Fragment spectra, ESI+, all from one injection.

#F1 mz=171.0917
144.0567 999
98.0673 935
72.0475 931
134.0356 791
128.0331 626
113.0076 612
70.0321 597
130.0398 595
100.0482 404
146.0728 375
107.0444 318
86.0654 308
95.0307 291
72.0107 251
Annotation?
Unassigned. RT = 54 s

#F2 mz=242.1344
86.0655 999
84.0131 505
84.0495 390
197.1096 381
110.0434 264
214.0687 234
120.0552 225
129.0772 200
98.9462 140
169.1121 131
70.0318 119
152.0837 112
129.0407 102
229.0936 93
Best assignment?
No confident match or formula. RT = 74 s

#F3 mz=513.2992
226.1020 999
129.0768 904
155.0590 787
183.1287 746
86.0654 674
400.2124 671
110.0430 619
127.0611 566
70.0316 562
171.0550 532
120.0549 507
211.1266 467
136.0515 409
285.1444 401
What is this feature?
Unassigned. RT = 152 s

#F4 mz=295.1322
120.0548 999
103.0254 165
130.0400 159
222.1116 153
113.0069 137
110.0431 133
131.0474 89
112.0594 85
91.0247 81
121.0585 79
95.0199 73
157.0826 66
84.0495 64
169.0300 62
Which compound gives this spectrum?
Fragments with one fitting formula: 130.0400 C7H4N3+. RT = 209 s

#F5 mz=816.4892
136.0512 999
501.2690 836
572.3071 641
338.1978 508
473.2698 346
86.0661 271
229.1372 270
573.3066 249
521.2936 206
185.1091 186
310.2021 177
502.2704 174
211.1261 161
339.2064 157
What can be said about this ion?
Not annotated. RT = 243 s

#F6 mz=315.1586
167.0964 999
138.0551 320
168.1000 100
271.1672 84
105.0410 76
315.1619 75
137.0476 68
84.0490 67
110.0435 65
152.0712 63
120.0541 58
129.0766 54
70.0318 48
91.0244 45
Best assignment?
Fragments with one fitting formula: 152.0712 C8H10NO2+, 138.0551 C7H8NO2+. RT = 248 s

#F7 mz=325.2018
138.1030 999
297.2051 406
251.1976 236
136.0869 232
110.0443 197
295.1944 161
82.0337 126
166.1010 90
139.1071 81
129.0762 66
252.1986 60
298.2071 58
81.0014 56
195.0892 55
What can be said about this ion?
Neutral losses: CO to 297.2051. Fragments with one fitting formula: 136.0869 C7H10N3+. RT = 254 s

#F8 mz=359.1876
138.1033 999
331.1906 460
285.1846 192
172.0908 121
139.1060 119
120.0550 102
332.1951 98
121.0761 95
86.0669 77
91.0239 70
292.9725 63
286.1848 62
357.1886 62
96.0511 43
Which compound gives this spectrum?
Neutral losses: CO to 331.1906. Fragments with one fitting formula: 121.0761 C7H9N2+. Candidate ion formulas, none certain: C22H23N4O+ (score 0.20, explains 43%). RT = 261 s

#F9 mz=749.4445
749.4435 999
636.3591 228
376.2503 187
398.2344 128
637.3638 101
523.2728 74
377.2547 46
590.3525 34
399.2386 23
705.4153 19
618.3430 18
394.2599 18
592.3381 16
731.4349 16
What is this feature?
Candidate ion formulas, none certain: C36H65N2O14+ (score 0.18, explains 94%). RT = 264 s

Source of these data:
Organism or sample type: Paenibacillus
Acquired on: impact HD
Run details: time: 48 h; medium: Nutrient Broth; treatment: coffee extract; material: bacterial culture extract
Project: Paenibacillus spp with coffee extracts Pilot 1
